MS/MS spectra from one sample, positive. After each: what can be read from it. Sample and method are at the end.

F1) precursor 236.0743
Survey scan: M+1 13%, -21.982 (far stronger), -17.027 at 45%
{219.0478, 100%} [C12H11O2S+ (loss of NH3)] {207.7616, 5%} {195.9664, 5%} {141.0011, 20%} [C6H5O2S+ (loss of C6H9N)] {109.1357, 5%} {74.9075, 5%}
Annotation?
Tentative composition C12H14NO2S+. Elutes at 684 s. Energy setting: 30.

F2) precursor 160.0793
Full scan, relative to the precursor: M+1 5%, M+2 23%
{160.0790, 66%} [C7H14NOS+ (precursor)] {143.0536, 2%} {142.9962, 66%} {126.1279, 6%} {115.0578, 13%} [C6H11S+ (loss of CH3NO)] {113.9637, 2%} {105.0449, 41%} {96.0809, 80%} [C6H10N+ (loss of CH4OS)] {95.0493, 100%} [C6H7O+ (loss of CH7NS)] {81.0333, 2%} {79.0545, 11%} [C6H7+ (loss of CH7NOS)] {77.0387, 10%} [C6H5+ (loss of CH9NOS)] {72.0809, 36%} [C4H10N+ (loss of C3H4OS)] {70.0652, 6%} [C4H8N+ (loss of C3H6OS)] {69.0701, 24%} [C5H9+ (loss of C2H5NOS)] {67.0544, 24%} [C5H7+ (loss of C2H7NOS)] {65.0058, 20%} [CH5OS+ (loss of C6H9N)] {61.0110, 10%} [C2H5S+ (loss of C5H9NO)] {55.0545, 5%} [C4H7+] {53.0390, 21%} [C4H5+]
What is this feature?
[M+H]+ of C7H13NOS; best candidate, uncertain: 6-methylsulfinylhexanenitrile, C[S+]([O-])CCCCCC#N. Elutes at 683 s. Energy setting: 30.
Possible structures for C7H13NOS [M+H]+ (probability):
6-methylsulfinylhexanenitrile, C[S+]([O-])CCCCCC#N, p=0.51
6-(methylthio)hexanenitrile oxide, CSCCCCCC#[N+][O-], p=0.07
something else, p=0.42

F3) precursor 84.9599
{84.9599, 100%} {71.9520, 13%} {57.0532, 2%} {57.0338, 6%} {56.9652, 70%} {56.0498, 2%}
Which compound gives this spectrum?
Likely inorganic or metal-containing ion. Elutes at 681 s. Energy setting: 30.

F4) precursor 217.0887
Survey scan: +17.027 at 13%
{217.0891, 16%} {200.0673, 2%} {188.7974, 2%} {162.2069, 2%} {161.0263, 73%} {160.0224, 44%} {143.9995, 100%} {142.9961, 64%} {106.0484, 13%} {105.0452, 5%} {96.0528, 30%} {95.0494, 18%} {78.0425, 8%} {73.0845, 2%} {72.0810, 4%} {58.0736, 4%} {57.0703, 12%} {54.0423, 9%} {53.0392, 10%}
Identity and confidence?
Reads as magnesium adduct ion (MgC4H16N3O4Na+). Elutes at 685 s. Energy setting: 30.

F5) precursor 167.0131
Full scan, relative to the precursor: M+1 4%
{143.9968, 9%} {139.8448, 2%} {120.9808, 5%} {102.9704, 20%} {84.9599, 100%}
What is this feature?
Likely inorganic or metal-containing ion. Elutes at 681 s. Energy setting: 30.

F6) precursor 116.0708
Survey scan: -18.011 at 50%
{116.0710, 32%} [C5H10NO2+ (precursor)] {70.0653, 100%} [C4H8N+ (loss of CH2O2)] {54.0723, 3%}
What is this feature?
C5H10NO2+; most likely C5H9NO2 as [M+H]+. No structure assigned. A better scan would help confirm this. Elutes at 684 s. Energy setting: 30.
Possible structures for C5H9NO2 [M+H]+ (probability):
Proline, O=C(O)C1CCCN1, p=0.32
something else, p=0.68

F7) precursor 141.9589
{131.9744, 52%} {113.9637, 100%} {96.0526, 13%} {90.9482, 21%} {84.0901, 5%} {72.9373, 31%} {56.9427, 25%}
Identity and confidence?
Likely inorganic or metal-containing ion. Elutes at 682 s. Energy setting: 30.

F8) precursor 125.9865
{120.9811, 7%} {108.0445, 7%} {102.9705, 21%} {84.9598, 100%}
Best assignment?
Reads as calcium adduct ion (CaC3H4NO2+). Elutes at 682 s. Energy setting: 30.

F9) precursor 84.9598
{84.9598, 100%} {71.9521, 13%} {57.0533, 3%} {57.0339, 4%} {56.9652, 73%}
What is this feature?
Likely inorganic or metal-containing ion. Elutes at 685 s. Energy setting: 30.

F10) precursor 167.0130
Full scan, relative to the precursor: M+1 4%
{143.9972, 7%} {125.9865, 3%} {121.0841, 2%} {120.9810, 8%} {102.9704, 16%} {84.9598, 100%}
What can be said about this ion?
Likely inorganic or metal-containing ion. Elutes at 684 s. Energy setting: 30.

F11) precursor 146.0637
{146.0634, 19%} [C6H12NOS+ (precursor)] {129.1389, 15%} {112.1123, 28%} {101.0419, 7%} [C5H9S+ (loss of CH3NO)] {87.0265, 4%} [C4H7S+ (loss of C2H5NO)] {84.0810, 4%} {82.0651, 5%} [C5H8N+ (loss of CH4OS)] {75.0918, 5%} {72.0810, 100%} [C4H10N+ (loss of C2H2OS)] {61.0108, 8%} [C2H5S+ (loss of C4H7NO)] {58.0655, 4%} [C3H8N+ (loss of C3H4OS)] {55.0546, 16%} [C4H7+ (loss of C2H5NOS)]
Annotation?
C6H12NOS+; most likely C6H11NOS as [M+H]+. No structure assigned. The spectrum may be mixed. Elutes at 682 s. Energy setting: 30.
Possible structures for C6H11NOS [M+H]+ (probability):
2-propan-2-yl-1,3-thiazolidin-4-one, CC(C)C1NC(=O)CS1, p=0.12
6,6-dimethylthiomorpholin-3-one, CC1(C)CNC(=O)CS1, p=0.05
2-propyl-1,3-thiazolidin-4-one, CCCC1NC(=O)CS1, p=0.04
something else, p=0.79

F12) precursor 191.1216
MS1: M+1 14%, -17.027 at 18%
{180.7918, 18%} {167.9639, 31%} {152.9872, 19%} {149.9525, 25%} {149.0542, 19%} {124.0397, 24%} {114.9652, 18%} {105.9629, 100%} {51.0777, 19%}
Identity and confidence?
Likely inorganic or metal-containing ion. A better scan would help confirm this. Elutes at 682 s. Energy setting: 30.

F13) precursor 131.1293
{114.1028, 25%} [C5H12N3+ (loss of NH3)] {85.0482, 61%} {84.0448, 13%} {72.0809, 100%} [C4H10N+ (loss of CH5N3)] {63.0072, 13%} {60.0561, 45%}
What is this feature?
[M+H]+ of C5H14N4; best candidate, uncertain: Agmatine, N=C(N)NCCCCN. Elutes at 684 s. Energy setting: 30.
Possible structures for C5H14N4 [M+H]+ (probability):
Agmatine, N=C(N)NCCCCN, p=0.69
something else, p=0.31

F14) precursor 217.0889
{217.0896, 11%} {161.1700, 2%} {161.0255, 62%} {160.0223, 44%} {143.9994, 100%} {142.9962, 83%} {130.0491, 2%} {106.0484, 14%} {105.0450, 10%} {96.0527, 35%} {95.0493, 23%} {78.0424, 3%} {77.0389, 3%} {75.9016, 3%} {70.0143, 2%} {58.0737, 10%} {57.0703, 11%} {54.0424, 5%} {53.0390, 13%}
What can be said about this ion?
Reads as magnesium adduct ion (MgC4H16N3O4Na+). Elutes at 681 s. Energy setting: 30.

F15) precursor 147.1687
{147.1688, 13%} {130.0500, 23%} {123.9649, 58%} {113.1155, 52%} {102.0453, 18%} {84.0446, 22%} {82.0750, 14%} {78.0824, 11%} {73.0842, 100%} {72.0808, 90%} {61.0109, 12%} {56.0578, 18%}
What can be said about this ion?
The ion is C7H20N3+. What was isolated is the M+1 isotope of that ion. The spectrum may be mixed. Elutes at 684 s. Energy setting: 30.

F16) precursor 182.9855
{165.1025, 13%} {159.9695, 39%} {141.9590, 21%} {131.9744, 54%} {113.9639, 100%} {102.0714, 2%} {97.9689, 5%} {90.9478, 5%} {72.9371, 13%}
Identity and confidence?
Likely inorganic or metal-containing ion. Elutes at 683 s. Energy setting: 30.

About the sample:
Species: Arabidopsis thaliana
MS platform: Thermo Q Exactive HF hybrid Orbitrap
Material: plant tissue
Method: HILIC amide, positive mode
Project: Arabidopsis Nit1 knockout metabolomics
